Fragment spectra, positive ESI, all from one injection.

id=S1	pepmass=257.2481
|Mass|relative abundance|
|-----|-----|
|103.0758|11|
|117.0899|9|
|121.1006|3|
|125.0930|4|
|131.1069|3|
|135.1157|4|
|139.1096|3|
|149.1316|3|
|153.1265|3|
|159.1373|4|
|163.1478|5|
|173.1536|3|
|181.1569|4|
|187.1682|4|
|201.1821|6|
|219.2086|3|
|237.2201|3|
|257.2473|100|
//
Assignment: C16H33O2+; most likely C16H32O2 as [M+H]+. No structure assigned. Class: Fatty Acyls. (p = 0.89). tR 10.0 min.
Chance of each structure for C16H32O2 [M+H]+: 0.47 Methyl pentadecanoate, CCCCCCCCCCCCCCC(=O)OC; 0.53 none of these
Annotated peaks: m/z 103.0758 C5H11O2+; m/z 117.0899 C6H13O2+; m/z 121.1006 C9H13+; m/z 131.1069 C7H15O2+; m/z 135.1157 C10H15+; m/z 159.1373 C9H19O2+ (loss of C7H14); m/z 173.1536 C10H21O2+ (loss of C6H12); m/z 187.1682 C11H23O2+ (loss of C5H10); m/z 257.2473 C16H33O2+ precursor

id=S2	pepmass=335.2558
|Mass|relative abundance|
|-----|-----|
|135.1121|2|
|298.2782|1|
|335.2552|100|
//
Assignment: The ion is C19H36NaO3+. This ion alone may not settle the call. tR 10.0 min.

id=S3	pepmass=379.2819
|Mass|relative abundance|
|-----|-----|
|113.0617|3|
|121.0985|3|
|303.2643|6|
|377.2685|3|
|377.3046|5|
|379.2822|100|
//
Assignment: Best ion formula, uncertain: C21H40NaO4+. tR 10.0 min.

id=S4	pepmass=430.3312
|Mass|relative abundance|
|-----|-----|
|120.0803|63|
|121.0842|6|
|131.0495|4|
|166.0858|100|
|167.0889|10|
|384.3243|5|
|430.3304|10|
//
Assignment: Tentatively the lipid FA 18:1 amide of phenylalanine (C27H43NO3, [M+H]+). (p = 0.52). tR 10.0 min.
Annotated peaks: m/z 120.0803 C8H10N+; m/z 131.0495 C9H7O+; m/z 166.0858 C9H12NO2+; m/z 384.3243 C26H42NO+ (loss of CH2O2); m/z 430.3304 C27H44NO3+ precursor

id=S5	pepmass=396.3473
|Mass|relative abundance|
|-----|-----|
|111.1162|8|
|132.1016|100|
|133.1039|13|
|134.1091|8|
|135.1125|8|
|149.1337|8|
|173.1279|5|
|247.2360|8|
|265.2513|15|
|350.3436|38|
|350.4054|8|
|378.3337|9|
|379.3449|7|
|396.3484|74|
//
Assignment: Tentatively the lipid FA 18:1 amide of leucine (C24H45NO3, [M+H]+). (p = 0.64). tR 10.1 min.
Annotated peaks: m/z 111.1162 C8H15+; m/z 132.1016 C6H14NO2+; m/z 265.2513 C18H33O+; m/z 378.3337 C24H44NO2+ (loss of H2O); m/z 396.3484 C24H46NO3+ precursor

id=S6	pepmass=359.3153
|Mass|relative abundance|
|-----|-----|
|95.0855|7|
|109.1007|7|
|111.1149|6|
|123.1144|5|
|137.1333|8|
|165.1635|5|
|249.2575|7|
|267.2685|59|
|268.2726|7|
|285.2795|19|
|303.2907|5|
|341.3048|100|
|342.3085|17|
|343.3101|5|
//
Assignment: Likely the lipid MG 18:0 (C21H42O4, [M+H]+). (p = 0.74). tR 10.1 min.
Annotated peaks: m/z 95.0855 C7H11+; m/z 109.1007 C8H13+; m/z 137.1333 C10H17+; m/z 165.1635 C12H21+; m/z 249.2575 C18H33+; m/z 267.2685 C18H35O+ (loss of C3H8O3); m/z 285.2795 C18H37O2+ (loss of C3H6O2); m/z 303.2907 C18H39O3+ (loss of C3H4O); m/z 341.3048 C21H41O3+ (loss of H2O)

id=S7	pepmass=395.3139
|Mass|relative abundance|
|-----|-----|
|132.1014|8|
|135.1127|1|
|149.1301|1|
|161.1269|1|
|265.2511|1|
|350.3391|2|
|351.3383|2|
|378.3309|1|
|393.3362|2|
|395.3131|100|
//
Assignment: The ion is C22H44NaO4+. This ion alone may not settle the call. tR 10.1 min.

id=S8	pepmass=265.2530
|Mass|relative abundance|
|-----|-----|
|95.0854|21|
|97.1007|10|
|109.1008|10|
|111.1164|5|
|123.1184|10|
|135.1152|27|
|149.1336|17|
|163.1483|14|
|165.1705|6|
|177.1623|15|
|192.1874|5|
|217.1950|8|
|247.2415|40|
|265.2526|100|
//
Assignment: C18H33O+; most likely C18H34O2 as [M+H-H2O]+. No structure assigned. Class: Fatty Acyls. (p = 0.77). tR 10.1 min.
Annotated peaks: m/z 95.0854 C7H11+; m/z 97.1007 C7H13+; m/z 109.1008 C8H13+; m/z 111.1164 C8H15+; m/z 163.1483 C12H19+; m/z 217.1950 C16H25+ (loss of C2H8O); m/z 247.2415 C18H31+ (loss of H2O); m/z 265.2526 C18H33O+ precursor

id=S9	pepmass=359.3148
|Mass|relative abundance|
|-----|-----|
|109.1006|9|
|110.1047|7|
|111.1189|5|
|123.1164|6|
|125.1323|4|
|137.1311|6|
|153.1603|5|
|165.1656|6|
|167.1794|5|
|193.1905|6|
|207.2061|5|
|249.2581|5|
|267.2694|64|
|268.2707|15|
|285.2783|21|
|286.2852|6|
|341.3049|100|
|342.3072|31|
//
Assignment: Likely the lipid MG 18:0 (C21H42O4, [M+H]+). (p = 0.73). tR 10.1 min.
Annotated peaks: m/z 109.1006 C8H13+; m/z 123.1164 C9H15+; m/z 125.1323 C9H17+; m/z 167.1794 C12H23+; m/z 249.2581 C18H33+; m/z 267.2694 C18H35O+ (loss of C3H8O3); m/z 285.2783 C18H37O2+ (loss of C3H6O2); m/z 341.3049 C21H41O3+ (loss of H2O)

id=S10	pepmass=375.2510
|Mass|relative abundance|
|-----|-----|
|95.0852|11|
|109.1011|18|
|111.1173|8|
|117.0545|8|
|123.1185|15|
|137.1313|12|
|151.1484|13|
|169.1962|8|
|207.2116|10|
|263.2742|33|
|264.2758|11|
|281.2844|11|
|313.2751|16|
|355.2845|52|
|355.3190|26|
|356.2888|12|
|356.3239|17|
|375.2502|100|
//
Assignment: The ion is C21H36NaO4+. This ion alone may not settle the call. tR 10.1 min.

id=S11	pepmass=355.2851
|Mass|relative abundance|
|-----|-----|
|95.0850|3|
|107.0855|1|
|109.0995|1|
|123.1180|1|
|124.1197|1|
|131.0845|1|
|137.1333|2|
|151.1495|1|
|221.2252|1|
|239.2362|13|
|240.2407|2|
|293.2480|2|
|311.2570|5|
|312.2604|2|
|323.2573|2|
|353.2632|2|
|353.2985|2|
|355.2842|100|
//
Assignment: Best ion formula, uncertain: C21H39O4+. (p = 0.84). tR 10.2 min.
Annotated peaks: m/z 95.0850 C7H11+; m/z 107.0855 C8H11+; m/z 131.0845 C10H11+; m/z 137.1333 C10H17+; m/z 221.2252 C16H29+; m/z 239.2362 C16H31O+; m/z 293.2480 C19H33O2+ (loss of C2H6O2); m/z 311.2570 C19H35O3+ (loss of C2H4O); m/z 323.2573 C20H35O3+ (loss of CH4O); m/z 355.2842 C21H39O4+ precursor

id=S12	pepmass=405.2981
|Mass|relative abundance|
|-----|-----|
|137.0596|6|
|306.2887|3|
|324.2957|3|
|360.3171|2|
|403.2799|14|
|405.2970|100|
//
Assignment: Best ion formula, uncertain: C23H42NaO4+. This ion alone may not settle the call. tR 10.2 min.

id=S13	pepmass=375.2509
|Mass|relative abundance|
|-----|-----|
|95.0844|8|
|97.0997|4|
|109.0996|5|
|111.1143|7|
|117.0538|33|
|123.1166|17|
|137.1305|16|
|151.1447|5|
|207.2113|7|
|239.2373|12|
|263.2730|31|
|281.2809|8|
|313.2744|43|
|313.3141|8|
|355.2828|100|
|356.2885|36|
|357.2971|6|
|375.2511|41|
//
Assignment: The ion is C21H36NaO4+. This ion alone may not settle the call. Much of the strong signal is not assigned to this ion. tR 10.2 min.

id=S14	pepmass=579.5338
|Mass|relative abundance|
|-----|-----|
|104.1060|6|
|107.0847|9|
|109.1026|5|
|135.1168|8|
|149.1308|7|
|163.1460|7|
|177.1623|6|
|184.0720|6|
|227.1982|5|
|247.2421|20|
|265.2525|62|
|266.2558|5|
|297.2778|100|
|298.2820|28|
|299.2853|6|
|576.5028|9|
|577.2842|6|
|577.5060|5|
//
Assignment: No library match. Ranked ion formulas (unconfirmed): C37H71O4+, score 0.69. Top candidate: [M+H]+ of C37H70O4. If C37H71O4+: main product ions: 297.2778 C19H37O2+, 265.2525 C18H33O+, 247.2421 C18H31+, 135.1168 C10H15+, 107.0847 C8H11+. tR 10.2 min.

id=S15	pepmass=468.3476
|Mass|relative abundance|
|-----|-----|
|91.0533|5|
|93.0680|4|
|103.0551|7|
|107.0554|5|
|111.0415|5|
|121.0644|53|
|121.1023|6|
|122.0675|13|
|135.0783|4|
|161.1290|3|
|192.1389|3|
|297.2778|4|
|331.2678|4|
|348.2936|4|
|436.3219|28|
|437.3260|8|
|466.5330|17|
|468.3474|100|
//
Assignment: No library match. Formula: undetermined. Mass differences fit CH4O to 436.3219. Low-mass fragments fit 103.0551 C8H7+, 91.0533 C7H7+. tR 10.2 min.

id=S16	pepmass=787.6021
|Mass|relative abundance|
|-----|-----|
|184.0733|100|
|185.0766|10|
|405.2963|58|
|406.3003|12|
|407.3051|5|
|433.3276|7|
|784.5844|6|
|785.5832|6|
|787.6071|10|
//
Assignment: Best ion formula, uncertain: C44H85NO8P+. Class: Glycerophospholipids. The selected precursor is its M+1 isotope peak. (p = 0.89). tR 10.2 min.

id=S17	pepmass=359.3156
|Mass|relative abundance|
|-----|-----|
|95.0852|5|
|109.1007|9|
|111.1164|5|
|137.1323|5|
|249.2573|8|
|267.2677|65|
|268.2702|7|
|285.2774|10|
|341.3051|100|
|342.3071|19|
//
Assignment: Likely the lipid MG 18:0 (C21H42O4, [M+H]+). (p = 0.75). tR 10.3 min.
Annotated peaks: m/z 95.0852 C7H11+; m/z 109.1007 C8H13+; m/z 111.1164 C8H15+; m/z 137.1323 C10H17+; m/z 249.2573 C18H33+; m/z 267.2677 C18H35O+ (loss of C3H8O3); m/z 285.2774 C18H37O2+ (loss of C3H6O2); m/z 341.3051 C21H41O3+ (loss of H2O)

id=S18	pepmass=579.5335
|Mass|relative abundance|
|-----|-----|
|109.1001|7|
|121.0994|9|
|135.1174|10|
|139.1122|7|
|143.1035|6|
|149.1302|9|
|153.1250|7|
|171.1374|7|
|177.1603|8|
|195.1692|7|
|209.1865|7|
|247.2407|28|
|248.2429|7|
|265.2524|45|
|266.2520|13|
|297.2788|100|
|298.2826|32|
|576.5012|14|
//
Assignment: Best ion formula, uncertain: C37H71O4+. This scan alone may not settle the call. (p = 0.78). tR 10.3 min.
Annotated peaks: m/z 109.1001 C8H13+; m/z 135.1174 C10H15+; m/z 139.1122 C9H15O+; m/z 171.1374 C10H19O2+; m/z 247.2407 C18H31+; m/z 265.2524 C18H33O+; m/z 297.2788 C19H37O2+

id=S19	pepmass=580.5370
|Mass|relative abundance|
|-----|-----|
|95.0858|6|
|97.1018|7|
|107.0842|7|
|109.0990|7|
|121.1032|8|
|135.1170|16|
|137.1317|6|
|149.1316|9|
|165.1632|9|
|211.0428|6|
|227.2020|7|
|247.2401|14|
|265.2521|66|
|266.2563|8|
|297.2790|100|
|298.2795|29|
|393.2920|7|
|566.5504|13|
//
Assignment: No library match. Formula: undetermined. Low-mass fragments fit 165.1632 C12H21+, 149.1316 C11H17+, 137.1317 C10H17+, 135.1170 C10H15+, 97.1018 C7H13+, 95.0858 C7H11+. tR 10.3 min.

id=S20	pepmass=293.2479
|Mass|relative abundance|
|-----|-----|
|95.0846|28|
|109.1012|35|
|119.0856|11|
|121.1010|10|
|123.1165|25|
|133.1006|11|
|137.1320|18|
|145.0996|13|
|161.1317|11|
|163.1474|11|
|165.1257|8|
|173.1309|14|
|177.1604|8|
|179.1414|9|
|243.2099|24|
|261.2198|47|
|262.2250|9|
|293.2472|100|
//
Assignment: Tentatively the lipid FA 18:3 methyl ester (C19H32O2, [M+H]+). (p = 0.66). tR 10.3 min.
Annotated peaks: m/z 95.0846 C7H11+; m/z 109.1012 C8H13+; m/z 119.0856 C9H11+; m/z 121.1010 C9H13+; m/z 123.1165 C9H15+; m/z 133.1006 C10H13+; m/z 137.1320 C10H17+; m/z 161.1317 C12H17+; m/z 163.1474 C12H19+; m/z 243.2099 C18H27+ (loss of CH6O2); m/z 261.2198 C18H29O+ (loss of CH4O); m/z 293.2472 C19H33O2+ precursor

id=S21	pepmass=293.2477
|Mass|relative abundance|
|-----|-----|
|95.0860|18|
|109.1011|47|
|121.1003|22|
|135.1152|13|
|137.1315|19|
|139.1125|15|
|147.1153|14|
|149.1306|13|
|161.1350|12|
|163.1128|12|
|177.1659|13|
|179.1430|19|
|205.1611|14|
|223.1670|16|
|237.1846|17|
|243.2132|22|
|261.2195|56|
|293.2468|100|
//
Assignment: The ion is C19H33O2+. This scan alone may not settle the call. tR 10.4 min.

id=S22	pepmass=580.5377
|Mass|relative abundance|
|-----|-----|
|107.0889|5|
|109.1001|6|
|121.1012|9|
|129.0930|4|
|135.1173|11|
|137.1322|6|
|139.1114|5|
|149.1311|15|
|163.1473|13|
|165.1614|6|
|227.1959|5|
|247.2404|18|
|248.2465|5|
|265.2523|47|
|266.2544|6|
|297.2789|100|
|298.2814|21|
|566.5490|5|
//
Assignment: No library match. Formula: undetermined. Low-mass fragments fit 163.1473 C12H19+, 137.1322 C10H17+, 135.1173 C10H15+, 121.1012 C9H13+. tR 10.5 min.

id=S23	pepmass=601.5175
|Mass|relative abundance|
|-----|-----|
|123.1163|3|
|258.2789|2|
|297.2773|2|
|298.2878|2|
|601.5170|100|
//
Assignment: C37H70NaO4+; most likely C37H70O4 as [M+Na]+. No structure assigned. This ion alone may not settle the call. (p = 0.71). tR 10.5 min.
Annotated peaks: m/z 123.1163 C9H15+; m/z 297.2773 C19H37O2+; m/z 601.5170 C37H70NaO4+ precursor

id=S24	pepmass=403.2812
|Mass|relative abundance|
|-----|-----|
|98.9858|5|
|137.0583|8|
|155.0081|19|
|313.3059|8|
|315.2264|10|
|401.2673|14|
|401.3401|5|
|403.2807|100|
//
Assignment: Best ion formula, uncertain: C23H40NaO4+. This ion alone may not settle the call. tR 10.5 min.

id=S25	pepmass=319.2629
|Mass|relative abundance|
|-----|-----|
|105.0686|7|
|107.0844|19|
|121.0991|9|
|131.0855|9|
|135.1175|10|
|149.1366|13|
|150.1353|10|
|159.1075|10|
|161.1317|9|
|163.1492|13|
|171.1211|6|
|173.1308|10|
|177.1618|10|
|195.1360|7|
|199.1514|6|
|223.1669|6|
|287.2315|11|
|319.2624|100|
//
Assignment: Best ion formula, uncertain: C21H35O2+. tR 10.6 min.

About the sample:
Organism or sample type: Homo sapiens
Instrument: maXis
Study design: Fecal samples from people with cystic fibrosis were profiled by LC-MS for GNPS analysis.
Clinical group: cystic fibrosis
Material: feces
Title: CF Fecal study
Keywords: cystic fibrosis, fecal
